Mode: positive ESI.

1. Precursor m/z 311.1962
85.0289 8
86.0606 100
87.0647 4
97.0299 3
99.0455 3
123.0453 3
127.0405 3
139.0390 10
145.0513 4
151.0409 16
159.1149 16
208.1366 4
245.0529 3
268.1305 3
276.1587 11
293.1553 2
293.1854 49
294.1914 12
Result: Likely formula C16H26N2O4 ([M+H]+, ion C16H27N2O4+). Estimated probability 0.88. Eluted at 92 s.
Annotated peaks: 293.1854 C16H25N2O3+ (H2O lost); 276.1587 C16H22NO3+ (H2O + NH3 lost); 139.0390 C7H7O3+ (C9H20N2O lost); 86.0606 C4H8NO+; 85.0289 C4H5O2+

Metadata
Listed for the study as a whole: Homo sapiens, environmental samples
MS platform: Orbitrap (Q-Exactive)
Preparation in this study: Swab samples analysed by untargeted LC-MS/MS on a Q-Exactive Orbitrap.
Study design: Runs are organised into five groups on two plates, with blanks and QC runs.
Sample metadata: material: swab
MassIVE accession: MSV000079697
